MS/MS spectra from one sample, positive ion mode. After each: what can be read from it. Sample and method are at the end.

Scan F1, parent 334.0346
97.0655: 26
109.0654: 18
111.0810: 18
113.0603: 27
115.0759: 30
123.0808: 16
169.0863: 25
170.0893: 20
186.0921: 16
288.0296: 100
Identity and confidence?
Precursor loses CH2O2 to 288.0296. Formula candidates: C10H12N3O8S+ 0.74. The first would be C10H11N3O8S as [M+H]+. Assuming C10H12N3O8S+: assigned ions: 288.0296 C9H10N3O6S+, 123.0808 C8H11O+, 113.0603 C6H9O2+, 111.0810 C7H11O+, 109.0654 C7H9O+, 97.0655 C6H9O+. tR 9.9 min.

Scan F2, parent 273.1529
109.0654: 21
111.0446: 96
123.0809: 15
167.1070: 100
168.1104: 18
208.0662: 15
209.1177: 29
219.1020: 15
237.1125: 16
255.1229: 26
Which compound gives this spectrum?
Ion C13H22NO5+, likely [M+NH4]+ of C13H18O5; structure open. What was isolated is the M+1 isotope of that ion. tR 9.9 min.

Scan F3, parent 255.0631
97.0655: 16 = C6H9O+
101.0604: 21 = C5H9O2+
109.0654: 13 = C7H9O+
111.0446: 100 = C6H7O2+
121.1017: 13 = C9H13+
123.0809: 14 = C8H11O+
137.0965: 17 = C9H13O+
139.1121: 11
167.1070: 46
179.1070: 51
Annotation?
Tentatively Lactone G (AA-DEG), O=C1CCCCC(=O)OCCOCCO1 (C10H16O5, [M+K]+). This ion alone may not settle the call. tR 9.9 min.

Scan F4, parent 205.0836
99.1004: 24
113.0603: 100 = C6H9O2+ (C4H5NaO lost)
114.0635: 10
129.0914: 28 = C7H13O2+ (C3HNaO lost)
151.1121: 12
169.1227: 49
190.0423: 12
197.0773: 10
198.0859: 16
205.0847: 31 = C10H14NaO3+ precursor
Which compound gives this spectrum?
Tentative composition C10H14NaO3+. tR 9.9 min.
Ranked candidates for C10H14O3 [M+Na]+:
31% Furfuryl pentanoate, CCCCC(=O)OCc1ccco1
12% Furfuryl isovalerate, CC(C)CC(=O)OCc1ccco1
57% other

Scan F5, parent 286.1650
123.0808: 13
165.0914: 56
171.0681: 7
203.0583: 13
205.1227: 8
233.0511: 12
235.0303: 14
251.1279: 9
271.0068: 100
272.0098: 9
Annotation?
Ion C14H24NO5+, likely [M+NH4]+ of C14H20O5; structure open. tR 9.9 min.

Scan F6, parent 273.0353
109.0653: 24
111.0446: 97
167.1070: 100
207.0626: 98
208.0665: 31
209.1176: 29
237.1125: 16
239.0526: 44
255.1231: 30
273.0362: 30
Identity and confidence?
Unassigned. tR 9.9 min.

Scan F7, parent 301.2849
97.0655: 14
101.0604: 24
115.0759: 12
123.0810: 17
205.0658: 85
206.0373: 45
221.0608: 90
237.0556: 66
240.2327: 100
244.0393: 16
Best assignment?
Tentative composition C17H37N2O2+. Much of the strong signal is not assigned to this ion. tR 9.9 min.

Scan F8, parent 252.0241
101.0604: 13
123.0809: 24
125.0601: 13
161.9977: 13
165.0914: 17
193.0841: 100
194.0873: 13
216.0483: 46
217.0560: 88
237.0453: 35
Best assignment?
Precursor loses HCl to 216.0483. tR 9.9 min.

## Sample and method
Source given for the study: environmental samples
Run details: material: fracking fluid; method: amino acid targeted analysis
Project: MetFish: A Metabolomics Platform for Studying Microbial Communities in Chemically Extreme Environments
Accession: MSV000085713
